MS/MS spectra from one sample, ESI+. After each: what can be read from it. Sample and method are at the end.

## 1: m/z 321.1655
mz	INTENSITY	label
82.0654	3	C5H8N+
84.0446	3	C4H6NO+
85.0286	3	C4H5O2+
86.0604	3	C4H8NO+
88.0757	6	C4H10NO+
95.0489	6	C6H7O+
97.0289	3	C5H5O2+
97.0763	4	C5H9N2+
98.0601	4	C5H8NO+
109.0649	6	C7H9O+
110.0602	3	C6H8NO+
111.0443	5	C6H7O2+
116.0711	3	C5H10NO2+
125.0598	4	C7H9O2+
128.0708	4	C6H10NO2+
134.0604	5	C8H8NO+
135.0440	4	C8H7O2+
137.0604	4	C8H9O2+
138.0553	3	C7H8NO2+
151.0755	3	C9H11O2+
152.0706	4	C8H10NO2+
160.0971	5	C7H14NO3+
167.0706	3	C9H11O3+
168.0665	3
180.0664	4
194.0813	6	C10H12NO3+
201.1254	3
219.1347	3	C9H19N2O4+
226.1084	4	C11H16NO4+
244.1178	3	C11H18NO5+
285.1453	5	C13H21N2O5+
289.1405	7	C12H21N2O6+
303.1242	4
303.1558	24	C13H23N2O6+
304.1390	4	C13H22NO7+
321.1670	100	C13H25N2O7+ (precursor)
Interpretation: Ion formula C13H25N2O7+; adduct and structure open. A better scan would help confirm this. Estimated probability 0.90. RT = 0.9 min

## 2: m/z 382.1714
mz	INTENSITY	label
83.0492	18	C5H7O+
84.0444	37	C4H6NO+
85.0285	17	C4H5O2+
87.0441	6	C4H7O2+
88.0756	13	C4H10NO+
96.0444	20	C5H6NO+
97.0284	17	C5H5O2+
98.0601	24	C5H8NO+
99.0440	9	C5H7O2+
100.0757	15	C5H10NO+
110.0599	6	C6H8NO+
111.0439	27	C6H7O2+
112.0760	5	C6H10NO+
113.0591	6	C6H9O2+
116.0706	8	C5H10NO2+
126.0549	94	C6H8NO2+
127.0390	6	C6H7O3+
128.0705	22	C6H10NO2+
138.0549	100	C7H8NO2+
141.0546	5	C7H9O3+
144.0654	35	C6H10NO3+
148.0965	5	C6H14NO3+
152.0706	8	C8H10NO2+
160.0967	8	C7H14NO3+
168.0657	29	C8H10NO3+
170.0812	39	C8H12NO3+
174.1123	21	C8H16NO3+
186.0606	5	C4H12NO7+
186.0751	36	C8H12NO4+
188.0916	22	C8H14NO4+
188.1280	6	C9H18NO3+
190.1074	9	C8H16NO4+
204.0867	59	C8H14NO5+
218.1025	13	C9H16NO5+
339.1671	26
365.0998	8
Interpretation: Tentatively alpha-Fucp-(1->3)-GlcpNAcOMe, COC1OC(CO)C(O)C(OC2OC(C)C(O)C(O)C2O)C1NC(C)=O or a related isomer (C15H27NO10, [M+H]+). Estimated probability 0.50. RT = 1.0 min

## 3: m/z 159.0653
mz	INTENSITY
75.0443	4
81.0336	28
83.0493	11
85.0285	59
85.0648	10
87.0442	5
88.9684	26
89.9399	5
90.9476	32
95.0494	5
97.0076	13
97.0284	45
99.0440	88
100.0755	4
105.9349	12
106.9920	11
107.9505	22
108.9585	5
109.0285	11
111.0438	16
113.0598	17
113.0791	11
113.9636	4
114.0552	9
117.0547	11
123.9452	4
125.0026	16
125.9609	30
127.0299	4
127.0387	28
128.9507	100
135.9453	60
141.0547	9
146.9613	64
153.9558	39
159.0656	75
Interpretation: Ion formula C7H11O4+; adduct and structure open. May be an in-source fragment. Much of the strong signal is not assigned to this ion. RT = 1.0 min

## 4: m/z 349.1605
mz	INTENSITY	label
86.0602	18	C4H8NO+
97.0761	19	C5H9N2+
110.0601	12	C6H8NO+
111.0436	13	C6H7O2+
112.0760	12	C6H10NO+
125.0596	13	C7H9O2+
126.0547	13	C6H8NO2+
128.0705	42	C6H10NO2+
134.0602	45	C8H8NO+
135.0440	100	C8H7O2+
136.0754	13	C8H10NO+
138.0546	13	C7H8NO2+
146.0811	14	C6H12NO3+
148.0756	11	C9H10NO+
149.0594	51	C9H9O2+
152.0703	38	C8H10NO2+
167.0821	13	C8H11N2O2+
168.0653	13	C8H10NO3+
176.0710	27	C10H10NO2+
180.0657	27	C9H10NO3+
194.0811	47
195.0641	82
195.1121	11	C10H15N2O2+
212.0915	34	C10H14NO4+
235.1078	14	C12H15N2O3+
236.0914	48	C12H14NO4+
253.1176	33	C12H17N2O4+
254.1021	37	C12H16NO5+
268.1193	18	C13H18NO5+
281.1127	13	C13H17N2O5+
289.1420	12
295.1276	30	C14H19N2O5+
305.1465	12
313.1395	29	C14H21N2O6+
317.1335	29	C13H21N2O7+
331.1532	75
Interpretation: C14H25N2O8+; most likely C14H24N2O8 as [M+H]+. No structure assigned. Estimated probability 0.88. RT = 1.1 min

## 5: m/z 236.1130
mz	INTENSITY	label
97.0285	3
99.0437	5	C5H7O2+
110.0597	5
111.0441	9	C6H7O2+
126.0546	7
141.0544	5	C7H9O3+
158.0809	5	C7H12NO3+
159.0652	100	C7H11O4+
162.0907	3
186.0756	8	C8H12NO4+
190.0858	6
192.1020	3
204.0861	8	C8H14NO5+
208.0236	6
218.0812	9
218.1003	4
218.1187	12
Interpretation: [M+NH4]+ of C9H14O6, probably triacetin, CC(=O)OCC(COC(C)=O)OC(C)=O. Estimated probability 0.76. RT = 1.1 min.
Structure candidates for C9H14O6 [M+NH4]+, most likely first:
  triacetin, CC(=O)OCC(COC(C)=O)OC(C)=O (76%)
  1,1-diacetyloxypropan-2-yl acetate, CC(=O)OC(C)C(OC(C)=O)OC(C)=O (4%)
  something else (20%)

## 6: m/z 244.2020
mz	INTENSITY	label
100.0756	3
100.1120	83	C6H14N+
114.0913	4	C6H12NO+
117.1386	4	C6H17N2+
128.0706	4	C6H10NO2+
209.1648	29	C12H21N2O+
227.1754	22	C12H23N2O2+
244.2018	100	C12H26N3O2+ (precursor)
Interpretation: [M+H]+ of C12H25N3O2; best candidate, uncertain: N'-(6-aminohexyl)hexanediamide, NCCCCCCNC(=O)CCCCC(N)=O. Estimated probability 0.52. RT = 1.1 min.
Structure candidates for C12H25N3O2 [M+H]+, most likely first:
  N'-(6-aminohexyl)hexanediamide, NCCCCCCNC(=O)CCCCC(N)=O (52%)
  something else (48%)

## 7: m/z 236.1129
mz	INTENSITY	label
126.0547	4
141.0544	10	C7H9O3+
159.0652	100	C7H11O4+
176.1069	6
190.0854	6
190.1227	6
192.1011	6
208.0236	8
218.0812	5
218.1173	11
Interpretation: [M+NH4]+ of C9H14O6, probably triacetin, CC(=O)OCC(COC(C)=O)OC(C)=O. Estimated probability 0.78. RT = 1.2 min.
Structure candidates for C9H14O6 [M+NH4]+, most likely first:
  triacetin, CC(=O)OCC(COC(C)=O)OC(C)=O (78%)
  1,1-diacetyloxypropan-2-yl acetate, CC(=O)OC(C)C(OC(C)=O)OC(C)=O (4%)
  something else (18%)

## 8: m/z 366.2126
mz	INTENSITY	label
83.0494	5	C5H7O+
85.0285	12	C4H5O2+
87.0441	7	C4H7O2+
88.0758	18	C4H10NO+
95.0492	6	C6H7O+
96.0809	6	C6H10N+
97.0646	11	C6H9O+
99.0441	6	C5H7O2+
111.0442	5	C6H7O2+
112.0758	5	C6H10NO+
115.0752	7	C6H11O2+
121.0648	6	C8H9O+
126.0550	7	C6H8NO2+
128.0701	7	C6H10NO2+
132.1019	6	C6H14NO2+
138.0549	5	C7H8NO2+
147.0806	6	C10H11O+
156.1022	7	C8H14NO2+
165.0909	5	C10H13O2+
170.0813	6	C8H12NO3+
174.1128	53	C8H16NO3+
179.0343	26	C9H7O4+
182.1172	5	C10H16NO2+
183.1015	29	C10H15O3+
188.0914	5	C8H14NO4+
188.1277	7	C9H18NO3+
196.0587	5
218.1383	22	C10H20NO4+
236.1491	20	C10H22NO5+
239.0533	6
312.1802	12	C16H26NO5+
330.1905	18	C16H28NO6+
348.1153	19
348.1567	7
348.2022	100	C16H30NO7+
349.1031	7
Interpretation: C16H32NO8+; most likely C16H31NO8 as [M+H]+. No structure assigned. A better scan would help confirm this. Estimated probability 0.79. RT = 1.2 min

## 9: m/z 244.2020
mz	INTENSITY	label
83.0855	3
100.0758	5	C5H10NO+
100.1120	91	C6H14N+
114.0914	3
117.1386	6	C6H17N2+
128.0704	5	C6H10NO2+
209.1647	30	C12H21N2O+
226.1065	3
227.1753	22	C12H23N2O2+
244.2018	100	C12H26N3O2+ (precursor)
Interpretation: [M+H]+ of C12H25N3O2; best candidate, uncertain: N'-(6-aminohexyl)hexanediamide, NCCCCCCNC(=O)CCCCC(N)=O. Estimated probability 0.52. RT = 1.2 min.
Structure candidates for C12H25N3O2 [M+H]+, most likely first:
  N'-(6-aminohexyl)hexanediamide, NCCCCCCNC(=O)CCCCC(N)=O (52%)
  something else (48%)

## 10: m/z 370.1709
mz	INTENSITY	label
85.0286	26	C4H5O2+
87.0442	17	C4H7O2+
99.0442	34	C5H7O2+
101.0596	32	C5H9O2+
111.0442	26	C6H7O2+
113.0602	27	C6H9O2+
117.0548	17	C5H9O3+
126.0547	29
127.0392	37	C6H7O3+
145.0491	23	C6H9O4+
145.0858	33	C7H13O3+
279.0938	21
335.0836	32
352.1071	22
353.0967	100
353.1331	57
Interpretation: Ion formula C14H28NO10+; adduct and structure open. A better scan would help confirm this. Estimated probability 0.92. RT = 1.2 min

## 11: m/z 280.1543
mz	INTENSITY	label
110.0599	1	C6H8NO+
111.0445	1	C6H7O2+
125.0592	1	C7H9O2+
139.0393	1	C7H7O3+
176.1068	1	C11H14NO+
178.0864	1	C10H12NO2+
190.0860	1	C11H12NO2+
216.1033	1
216.1386	1	C14H18NO+
218.0816	1	C12H12NO3+
218.1184	1	C13H16NO2+
220.0975	1	C12H14NO3+
220.1344	1
234.1489	1	C14H20NO2+
244.0975	1
262.1048	3
262.1454	2
280.1543	100	C15H22NO4+ (precursor)
Interpretation: Best ion formula, uncertain: C15H22NO4+. Estimated probability 0.74. RT = 1.3 min

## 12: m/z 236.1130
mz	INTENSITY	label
97.0282	6	C5H5O2+
141.0544	9	C7H9O3+
159.0652	100	C7H11O4+
176.1070	7
190.1221	6
201.0754	6	C9H13O5+
208.0241	8
218.0811	6
218.1181	10
Interpretation: [M+NH4]+ of C9H14O6, probably triacetin, CC(=O)OCC(COC(C)=O)OC(C)=O. Estimated probability 0.78. RT = 1.3 min.
Structure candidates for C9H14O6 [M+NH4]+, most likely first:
  triacetin, CC(=O)OCC(COC(C)=O)OC(C)=O (78%)
  1,1-diacetyloxypropan-2-yl acetate, CC(=O)OC(C)C(OC(C)=O)OC(C)=O (4%)
  something else (18%)

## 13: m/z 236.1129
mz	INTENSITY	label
88.0756	6
111.0438	5	C6H7O2+
141.0544	31	C7H9O3+
159.0652	100	C7H11O4+
201.0757	7	C9H13O5+
208.0239	6
218.0811	6
218.1180	10
Interpretation: [M+NH4]+ of C9H14O6, probably triacetin, CC(=O)OCC(COC(C)=O)OC(C)=O. Estimated probability 0.76. RT = 1.4 min.
Structure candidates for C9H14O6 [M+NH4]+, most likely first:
  triacetin, CC(=O)OCC(COC(C)=O)OC(C)=O (76%)
  1,1-diacetyloxypropan-2-yl acetate, CC(=O)OC(C)C(OC(C)=O)OC(C)=O (4%)
  something else (20%)

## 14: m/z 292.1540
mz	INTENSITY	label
84.0809	1	C5H10N+
89.0346	1
96.0806	1	C6H10N+
98.0601	1	C5H8NO+
116.0702	1	C5H10NO2+
139.0748	1	C8H11O2+
158.0807	1	C7H12NO3+
192.1384	5	C12H18NO+
228.1017	1	C14H14NO2+
235.8354	1
246.0766	1
246.1141	1
260.1484	3
274.1067	1
274.1475	1
275.1389	1
292.1547	100	C16H22NO4+ (precursor)
Interpretation: Best ion formula, uncertain: C16H22NO4+. Estimated probability 0.69. RT = 1.5 min.
Structure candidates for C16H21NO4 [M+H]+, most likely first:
  CCCCN1C(=O)CC(C(=O)O)C1c1ccc(OC)cc1 (14%)
  something else (86%)

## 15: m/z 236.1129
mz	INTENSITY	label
88.0755	7
132.1019	4
141.0546	32	C7H9O3+
146.0813	7
159.0652	100	C7H11O4+
176.1073	5
190.0860	6
192.1020	5
201.0756	7	C9H13O5+
208.0240	5
218.0807	8
218.1178	13
Interpretation: [M+NH4]+ of C9H14O6, probably triacetin, CC(=O)OCC(COC(C)=O)OC(C)=O. Estimated probability 0.76. RT = 1.5 min.
Structure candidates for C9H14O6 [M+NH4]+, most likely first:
  triacetin, CC(=O)OCC(COC(C)=O)OC(C)=O (76%)
  1,1-diacetyloxypropan-2-yl acetate, CC(=O)OC(C)C(OC(C)=O)OC(C)=O (4%)
  something else (20%)

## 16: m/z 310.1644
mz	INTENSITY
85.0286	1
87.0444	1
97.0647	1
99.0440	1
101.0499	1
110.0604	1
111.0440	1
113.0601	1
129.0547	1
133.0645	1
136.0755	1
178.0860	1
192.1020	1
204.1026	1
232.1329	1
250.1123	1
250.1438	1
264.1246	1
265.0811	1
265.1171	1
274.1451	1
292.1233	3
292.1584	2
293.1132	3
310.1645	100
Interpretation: Best ion formula, uncertain: C16H24NO5+. This ion alone may not settle the call. RT = 1.5 min

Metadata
Source given for the study: environmental samples
Acquired on: Q Exactive
Study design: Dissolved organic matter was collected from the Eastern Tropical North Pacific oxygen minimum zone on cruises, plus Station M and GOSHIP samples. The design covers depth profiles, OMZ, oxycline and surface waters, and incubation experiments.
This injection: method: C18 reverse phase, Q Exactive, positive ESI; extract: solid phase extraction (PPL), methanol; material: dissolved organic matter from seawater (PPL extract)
Project: Lab ETNP 2017 and 2018
